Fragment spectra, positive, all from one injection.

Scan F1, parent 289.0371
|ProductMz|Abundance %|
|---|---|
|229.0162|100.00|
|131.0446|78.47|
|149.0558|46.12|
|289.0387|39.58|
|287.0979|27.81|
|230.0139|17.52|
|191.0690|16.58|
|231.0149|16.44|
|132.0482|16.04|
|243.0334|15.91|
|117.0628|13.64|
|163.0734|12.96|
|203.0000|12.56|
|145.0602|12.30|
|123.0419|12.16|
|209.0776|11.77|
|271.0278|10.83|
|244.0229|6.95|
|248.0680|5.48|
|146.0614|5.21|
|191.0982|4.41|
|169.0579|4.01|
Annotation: Neutral losses: C2H4O2 to 229.0162, SO3 to 209.0776. Formula: undetermined. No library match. tR 2.2 min.

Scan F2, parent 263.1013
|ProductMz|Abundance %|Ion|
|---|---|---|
|157.0727|100.00||
|130.0499|79.44|C5H8NO3+|
|245.0923|49.32|C13H13N2O3+ (loss of H2O)|
|175.0862|48.63|C10H11N2O+ (loss of C3H4O3)|
|207.0642|47.95|C11H11O4+ (loss of C2H4N2)|
|147.0681|41.77||
|221.0893|34.25|C11H13N2O3+ (loss of C2H2O)|
|91.0501|32.20|C2H7N2O2+|
|186.0616|28.76||
|120.0738|25.34||
|204.0677|22.61||
|199.1005|21.92||
|123.0447|20.54|C7H7O2+|
|116.0640|19.86||
|136.0695|19.86||
|199.0222|19.18||
|207.1680|18.49||
|219.1099|17.81|C12H15N2O2+ (loss of CO2)|
|95.0822|17.13||
|100.0167|16.44||
|234.9541|16.44||
|239.8859|16.44||
|248.0834|16.44||
|222.0953|15.76||
|101.0645|15.06||
|229.0284|15.06||
|196.9621|14.38||
|217.0345|14.38||
Annotation: C13H15N2O4+; most likely C13H14N2O4 as [M+H]+. No structure assigned. A better scan would help confirm this. (p = 0.79). tR 2.3 min.

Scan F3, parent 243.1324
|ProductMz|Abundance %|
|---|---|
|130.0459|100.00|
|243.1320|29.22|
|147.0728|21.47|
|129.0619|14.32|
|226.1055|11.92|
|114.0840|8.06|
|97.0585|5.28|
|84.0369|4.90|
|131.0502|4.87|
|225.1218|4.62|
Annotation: C11H19N2O4+; most likely C11H18N2O4 as [M+H]+. No structure assigned. Much of the strong signal is not assigned to this ion. tR 2.3 min.

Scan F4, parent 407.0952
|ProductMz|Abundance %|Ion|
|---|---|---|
|231.0611|100.00|C11H12NaO4+|
|407.0934|18.73|C17H20NaO10+ (precursor)|
|232.0631|14.15||
Annotation: C17H20NaO10+; most likely C17H20O10 as [M+Na]+. No structure assigned. Another ion of the same compound would help confirm this. (p = 0.89). tR 2.3 min.

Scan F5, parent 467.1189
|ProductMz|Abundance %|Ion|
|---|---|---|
|139.0362|100.00||
|291.0867|90.23|C15H15O6+|
|165.0522|35.62|C9H9O3+|
|123.0426|29.32|C7H7O2+|
|273.0785|20.12||
|141.0168|12.35|C6H5O4+|
|283.0535|12.21||
|140.0389|10.92||
|292.0810|9.05||
|293.0314|8.19||
|363.0392|8.19||
|381.0887|6.75||
|147.0408|6.46||
|163.0335|6.46||
|124.0363|6.32||
|207.0616|5.75||
|311.0399|5.32|C13H11O9+|
|169.0463|5.17||
|441.0775|5.17||
|366.0507|5.03||
|85.0254|4.89||
|151.0360|4.89||
|189.0526|4.89|C11H9O3+|
|205.0410|4.89||
|275.0500|4.45||
|237.0581|4.17|C8H13O8+|
|376.9648|4.17||
|159.0275|4.02|C6H7O5+|
Annotation: C21H23O12+; most likely C21H22O12 as [M+H]+. No structure assigned. Class: Flavonoids. (p = 0.81). tR 2.3 min.
Structure candidates for C21H22O12 [M+H]+, most likely first: Epicatechin-7-glucuronide, O=C(O)C1OC(Oc2cc(O)c3c(c2)OC(c2ccc(O)c(O)c2)C(O)C3)C(O)C(O)C1O, p=0.05 | Epicatechin 3-glucuronide, O=C(O)C1OC(OC2Cc3c(O)cc(O)cc3OC2c2ccc(O)c(O)c2)C(O)C(O)C1O, p=0.04 | Catechin 5-glucuronide, O=C(O)C1OC(Oc2cc(O)cc3c2CC(O)C(c2ccc(O)c(O)c2)O3)C(O)C(O)C1O, p=0.03 | Epicatechin-3'-glucuronide, O=C(O)C1OC(Oc2cc(C3Oc4cc(O)cc(O)c4CC3O)ccc2O)C(O)C(O)C1O, p=0.03 | something else, p=0.85

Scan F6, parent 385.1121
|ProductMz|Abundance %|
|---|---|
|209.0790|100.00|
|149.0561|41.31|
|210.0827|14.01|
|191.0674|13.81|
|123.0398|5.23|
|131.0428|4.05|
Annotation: Neutral losses: C6H8O6 to 209.0790. Ranked ion formulas (unconfirmed): C14H23N2NaO7P+, score 0.23. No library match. tR 2.3 min.

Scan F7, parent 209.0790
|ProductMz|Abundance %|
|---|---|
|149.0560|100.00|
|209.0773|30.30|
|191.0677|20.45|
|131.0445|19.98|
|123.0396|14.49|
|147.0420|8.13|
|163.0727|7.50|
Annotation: Ion formula C11H13O4+; adduct and structure open. A better scan would help confirm this. Much of the strong signal is not assigned to this ion. tR 2.3 min.

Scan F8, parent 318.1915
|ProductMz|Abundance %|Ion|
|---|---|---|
|318.1909|100.00|C15H28NO6+ (precursor)|
|157.0835|13.18|C8H13O3+|
|259.1150|8.39|C12H19O6+ (loss of C3H9N)|
|175.0945|7.81|C8H15O4+|
|241.1027|6.34||
|139.0718|5.99||
|85.0248|2.44||
|149.0579|2.17|C9H9O2+|
|242.1008|1.74||
|260.1211|1.59||
|144.0978|1.43||
|286.0594|1.28||
|136.1470|1.20||
|316.1078|1.12||
|123.0505|1.08||
|179.0724|1.08||
|218.2094|1.08|C12H28NO2+ (loss of C3O4)|
|105.0275|1.04||
|130.0900|1.01||
|157.0544|1.01||
|222.0780|1.01||
|253.0862|0.97||
|259.0805|0.97||
|129.0838|0.93||
|150.0548|0.93|C8H8NO2+|
|197.1332|0.93||
|209.0625|0.93||
|265.1436|0.93|C15H21O4+ (loss of 2 H2O + NH3)|
Annotation: Ion formula probably C15H28NO6+. Class: Fatty Acyls. (p = 0.85). tR 2.3 min.

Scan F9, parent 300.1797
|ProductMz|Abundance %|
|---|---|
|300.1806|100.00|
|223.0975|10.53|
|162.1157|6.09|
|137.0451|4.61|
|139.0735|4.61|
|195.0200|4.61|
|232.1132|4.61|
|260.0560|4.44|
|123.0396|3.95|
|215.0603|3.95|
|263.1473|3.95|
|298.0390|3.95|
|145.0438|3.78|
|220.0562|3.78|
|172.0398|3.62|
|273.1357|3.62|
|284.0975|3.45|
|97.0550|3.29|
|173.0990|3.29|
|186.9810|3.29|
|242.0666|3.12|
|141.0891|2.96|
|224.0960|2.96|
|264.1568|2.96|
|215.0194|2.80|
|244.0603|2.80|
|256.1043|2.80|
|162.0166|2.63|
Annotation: Ion formula probably C15H26NO5+. Another ion of the same compound would help confirm this. tR 2.3 min.

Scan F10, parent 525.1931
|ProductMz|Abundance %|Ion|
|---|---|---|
|393.1519|100.00||
|300.1068|45.43||
|216.0881|40.60|C10H10N5O+|
|394.1515|35.79||
|361.1290|30.47||
|375.1403|14.98||
|343.1127|10.66||
|217.0869|10.41||
|353.1304|9.64||
|312.0917|9.39||
|435.1237|8.37|C17H19N6O8+ (loss of C4H10O2)|
|407.0345|8.12||
|229.0425|7.36||
|159.0263|7.10||
|85.0211|6.85||
|101.0192|6.85||
|208.1007|6.85||
|349.0551|6.85|C16H13O9+|
|269.0383|6.60||
|305.1024|6.60||
|377.1359|6.60||
|344.1182|6.35|C12H18N5O7+|
|346.8257|6.35||
|240.0841|6.09||
|286.0983|6.09||
|338.1132|6.09|C18H16N3O4+|
|348.0268|6.09||
|395.1494|6.09|C12H23N6O9+|
Annotation: C21H29N6O10+; most likely C21H28N6O10 as [M+H]+. No structure assigned. Class: Purine nucleosides. (p = 0.74). tR 2.3 min.
Structure candidates for C21H28N6O10 [M+H]+, most likely first: COC(=O)NC(C(=O)OC)C(O)Cc1c(C)nc2n(C)c3c(ncn3C3OC(CO)C(O)C3O)c(=O)n12, p=0.39 | COC(=O)NC(CCc1c(CO)nc2n(C)c3c(ncn3C3OC(CO)C(O)C3O)c(=O)n12)C(=O)OC (in silico), p=0.07 | something else, p=0.54

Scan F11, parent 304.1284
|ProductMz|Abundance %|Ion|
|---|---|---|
|130.0608|100.00|C4H8N3O2+|
|147.0722|24.99||
|304.1289|17.82|C15H18N3O4+ (precursor)|
|129.0620|15.05||
|158.0570|11.83||
|131.0653|8.16||
|175.0824|6.22||
|287.1034|5.83|C15H15N2O4+ (loss of NH3)|
|241.0964|5.44|C14H13N2O2+ (loss of CH5NO2)|
Annotation: [M+H]+ of C15H17N3O4; best candidate, uncertain: indol-3-ylacetylglutamine, NC(=O)CCC(NC(=O)Cc1c[nH]c2ccccc12)C(=O)O. Class: Carboxylic acids and derivatives. (p = 0.66). tR 2.4 min.
Structure candidates for C15H17N3O4 [M+H]+, most likely first: indol-3-ylacetylglutamine, NC(=O)CCC(NC(=O)Cc1c[nH]c2ccccc12)C(=O)O, p=0.66 | NC(=O)CCC(NC(=O)Cc1cc2ccccc2[nH]1)C(=O)O, p=0.05 | something else, p=0.29

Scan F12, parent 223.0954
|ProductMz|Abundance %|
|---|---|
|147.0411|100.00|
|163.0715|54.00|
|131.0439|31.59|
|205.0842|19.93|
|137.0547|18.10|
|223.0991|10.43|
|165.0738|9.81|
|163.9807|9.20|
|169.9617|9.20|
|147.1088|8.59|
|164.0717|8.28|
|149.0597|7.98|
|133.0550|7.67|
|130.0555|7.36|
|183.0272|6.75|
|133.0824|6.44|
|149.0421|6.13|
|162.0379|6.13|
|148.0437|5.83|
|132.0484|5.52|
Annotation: Ion formula C12H15O4+; adduct and structure open. A better scan would help confirm this. Much of the strong signal is not assigned to this ion. tR 2.4 min.

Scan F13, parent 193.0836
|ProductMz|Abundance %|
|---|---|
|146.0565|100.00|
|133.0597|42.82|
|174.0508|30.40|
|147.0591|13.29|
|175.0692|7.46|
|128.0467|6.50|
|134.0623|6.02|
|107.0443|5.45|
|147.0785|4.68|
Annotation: Ion formula probably C11H13O3+. A better scan would help confirm this. Much of the strong signal is not assigned to this ion. tR 2.4 min.

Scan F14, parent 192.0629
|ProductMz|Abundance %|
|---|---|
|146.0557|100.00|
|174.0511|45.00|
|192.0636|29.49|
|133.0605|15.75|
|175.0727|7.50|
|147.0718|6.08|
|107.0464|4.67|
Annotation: Neutral losses: H2O to 174.0511, CH2O2 to 146.0557. Ranked ion formulas (unconfirmed): C8H11NNaO3+, score 0.26. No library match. tR 2.4 min.

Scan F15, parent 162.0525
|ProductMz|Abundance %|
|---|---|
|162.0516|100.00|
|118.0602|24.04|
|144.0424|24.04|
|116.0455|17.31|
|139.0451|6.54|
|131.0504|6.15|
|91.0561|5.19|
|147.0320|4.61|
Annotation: Neutral losses: H2O to 144.0424, CH2O2 to 116.0455. Formula: undetermined. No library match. tR 2.4 min.

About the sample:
Sample origin: Homo sapiens
Acquired on: maXis
Clinical group: healthy
Material: urine
Dataset: DrugMetabolism
MassIVE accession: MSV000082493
